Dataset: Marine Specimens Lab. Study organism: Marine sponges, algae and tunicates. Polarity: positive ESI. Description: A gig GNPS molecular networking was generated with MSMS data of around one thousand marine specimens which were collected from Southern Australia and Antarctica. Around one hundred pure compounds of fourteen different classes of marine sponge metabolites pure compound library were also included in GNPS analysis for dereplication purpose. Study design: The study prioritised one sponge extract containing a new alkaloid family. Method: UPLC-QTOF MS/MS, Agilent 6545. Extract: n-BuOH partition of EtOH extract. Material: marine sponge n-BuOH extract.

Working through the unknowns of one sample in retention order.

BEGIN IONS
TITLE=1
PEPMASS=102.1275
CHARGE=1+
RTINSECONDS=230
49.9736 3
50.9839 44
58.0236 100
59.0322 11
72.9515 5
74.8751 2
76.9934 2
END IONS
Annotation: Best ion formula, uncertain: C6H16N+. Much of the strong signal is not assigned to this ion.

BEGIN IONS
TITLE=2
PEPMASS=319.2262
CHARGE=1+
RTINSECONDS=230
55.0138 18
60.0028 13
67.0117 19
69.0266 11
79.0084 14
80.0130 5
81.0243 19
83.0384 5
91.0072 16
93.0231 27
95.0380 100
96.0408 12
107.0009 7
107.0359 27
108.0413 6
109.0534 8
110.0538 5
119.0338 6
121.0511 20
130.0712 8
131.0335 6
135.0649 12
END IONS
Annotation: Best ion formula, uncertain: C20H31O3+. A better scan would help confirm this. Much of the strong signal is not assigned to this ion.

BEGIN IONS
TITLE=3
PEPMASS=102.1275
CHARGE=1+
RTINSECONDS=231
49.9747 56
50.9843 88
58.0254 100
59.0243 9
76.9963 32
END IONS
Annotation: Best ion formula, uncertain: C6H16N+. Much of the strong signal is not assigned to this ion.

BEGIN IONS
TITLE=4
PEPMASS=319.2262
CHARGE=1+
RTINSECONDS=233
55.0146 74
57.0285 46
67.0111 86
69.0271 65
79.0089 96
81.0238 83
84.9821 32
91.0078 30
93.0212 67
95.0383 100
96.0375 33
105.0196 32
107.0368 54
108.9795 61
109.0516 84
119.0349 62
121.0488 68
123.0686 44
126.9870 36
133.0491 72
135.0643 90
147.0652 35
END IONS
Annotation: Best ion formula, uncertain: C20H31O3+. A better scan would help confirm this. Much of the strong signal is not assigned to this ion.

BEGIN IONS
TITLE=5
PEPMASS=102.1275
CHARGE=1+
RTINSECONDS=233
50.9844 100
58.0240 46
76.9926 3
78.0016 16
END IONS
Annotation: Composition C6H16N+; not identified further. Much of the strong signal is not assigned to this ion.

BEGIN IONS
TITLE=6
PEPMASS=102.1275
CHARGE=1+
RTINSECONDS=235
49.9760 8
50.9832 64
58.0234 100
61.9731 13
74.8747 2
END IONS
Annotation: Best ion formula, uncertain: C6H16N+. Much of the strong signal is not assigned to this ion.

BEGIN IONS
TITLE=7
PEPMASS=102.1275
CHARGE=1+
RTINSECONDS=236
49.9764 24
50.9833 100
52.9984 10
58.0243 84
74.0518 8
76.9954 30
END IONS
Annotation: Best ion formula, uncertain: C6H16N+. Much of the strong signal is not assigned to this ion.

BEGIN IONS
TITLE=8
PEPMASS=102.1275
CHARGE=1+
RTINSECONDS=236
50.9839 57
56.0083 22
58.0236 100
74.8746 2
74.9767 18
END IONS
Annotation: Best ion formula, uncertain: C6H16N+. Much of the strong signal is not assigned to this ion.

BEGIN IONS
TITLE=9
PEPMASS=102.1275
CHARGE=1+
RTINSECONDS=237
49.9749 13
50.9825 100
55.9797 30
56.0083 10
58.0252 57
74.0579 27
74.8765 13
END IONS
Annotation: Best ion formula, uncertain: C6H16N+. Much of the strong signal is not assigned to this ion.

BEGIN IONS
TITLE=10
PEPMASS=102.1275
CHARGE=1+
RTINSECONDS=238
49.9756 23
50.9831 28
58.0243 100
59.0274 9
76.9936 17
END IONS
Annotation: Best ion formula, uncertain: C6H16N+. Much of the strong signal is not assigned to this ion.

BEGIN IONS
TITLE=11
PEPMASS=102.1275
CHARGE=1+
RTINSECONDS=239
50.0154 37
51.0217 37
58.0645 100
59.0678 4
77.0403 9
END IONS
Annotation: Likely Triethylamine, CCN(CC)CC (C6H15N, [M+H]+). Class: Organonitrogen compounds.
Chance of each structure for C6H15N [M+H]+: 0.75 Triethylamine, CCN(CC)CC; 0.25 something else
Annotated peaks: 58.0645 C3H8N+ loss of C3H8

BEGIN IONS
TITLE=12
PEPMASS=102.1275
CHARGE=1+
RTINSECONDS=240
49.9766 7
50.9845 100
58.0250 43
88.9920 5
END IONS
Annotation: Best ion formula, uncertain: C6H16N+. Much of the strong signal is not assigned to this ion.

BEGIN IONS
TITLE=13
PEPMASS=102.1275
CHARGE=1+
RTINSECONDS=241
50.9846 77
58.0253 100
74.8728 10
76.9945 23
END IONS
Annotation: Best ion formula, uncertain: C6H16N+. Much of the strong signal is not assigned to this ion.

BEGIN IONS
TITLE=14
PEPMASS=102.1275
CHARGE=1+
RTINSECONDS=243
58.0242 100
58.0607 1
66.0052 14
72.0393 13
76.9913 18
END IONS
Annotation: Best ion formula, uncertain: C6H16N+. Much of the strong signal is not assigned to this ion.

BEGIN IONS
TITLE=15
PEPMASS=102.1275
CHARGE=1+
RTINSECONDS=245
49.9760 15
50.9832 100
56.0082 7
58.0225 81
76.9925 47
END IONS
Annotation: Best ion formula, uncertain: C6H16N+. Much of the strong signal is not assigned to this ion.

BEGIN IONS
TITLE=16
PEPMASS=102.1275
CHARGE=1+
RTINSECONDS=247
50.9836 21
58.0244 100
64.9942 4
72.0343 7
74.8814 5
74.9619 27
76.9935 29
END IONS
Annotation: Best ion formula, uncertain: C6H16N+. Much of the strong signal is not assigned to this ion.

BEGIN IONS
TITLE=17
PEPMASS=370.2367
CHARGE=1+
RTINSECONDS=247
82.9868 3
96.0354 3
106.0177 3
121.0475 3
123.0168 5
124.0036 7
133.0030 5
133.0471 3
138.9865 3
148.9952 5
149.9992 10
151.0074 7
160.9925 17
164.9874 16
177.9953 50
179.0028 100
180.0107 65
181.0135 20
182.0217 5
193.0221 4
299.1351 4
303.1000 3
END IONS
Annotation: Composition C23H32NO3+; not identified further. A better scan would help confirm this. Much of the strong signal is not assigned to this ion.

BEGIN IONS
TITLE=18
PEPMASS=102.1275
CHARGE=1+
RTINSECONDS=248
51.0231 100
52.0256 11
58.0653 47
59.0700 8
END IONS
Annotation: Ion C6H16N+, likely [M+H]+ of C6H15N; structure open.

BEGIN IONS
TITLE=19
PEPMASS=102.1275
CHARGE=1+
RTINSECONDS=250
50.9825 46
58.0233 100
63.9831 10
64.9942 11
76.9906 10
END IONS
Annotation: Best ion formula, uncertain: C6H16N+. Much of the strong signal is not assigned to this ion.

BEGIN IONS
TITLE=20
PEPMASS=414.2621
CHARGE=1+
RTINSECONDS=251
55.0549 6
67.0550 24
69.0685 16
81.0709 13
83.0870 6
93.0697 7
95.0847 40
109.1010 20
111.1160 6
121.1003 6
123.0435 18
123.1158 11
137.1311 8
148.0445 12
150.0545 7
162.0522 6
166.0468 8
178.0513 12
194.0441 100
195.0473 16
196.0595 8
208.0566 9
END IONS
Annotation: Likely magnesium adduct ion: MgC16H39N4O5Na+.

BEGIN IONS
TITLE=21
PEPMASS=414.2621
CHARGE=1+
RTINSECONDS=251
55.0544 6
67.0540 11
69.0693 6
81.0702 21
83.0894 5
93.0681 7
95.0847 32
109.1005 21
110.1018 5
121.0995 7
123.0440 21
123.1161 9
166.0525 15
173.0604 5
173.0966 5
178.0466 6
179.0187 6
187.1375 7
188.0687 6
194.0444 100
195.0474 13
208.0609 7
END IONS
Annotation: Likely magnesium adduct ion: MgC16H39N4O5Na+.

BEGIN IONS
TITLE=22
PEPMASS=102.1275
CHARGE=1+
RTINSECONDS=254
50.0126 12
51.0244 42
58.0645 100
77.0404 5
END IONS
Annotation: Ion C6H16N+, likely [M+H]+ of C6H15N; structure open. A better scan would help confirm this.
Chance of each structure for C6H15N [M+H]+: 0.27 Triethylamine, CCN(CC)CC; 0.10 Dipropylamine, CCCNCCC; 0.10 1,3-Dimethylbutylamine, CC(C)CC(C)N; 0.07 N,N-dimethylbutylamine, CCCCN(C)C; 0.46 something else
Annotated peaks: 58.0645 C3H8N+ loss of C3H8
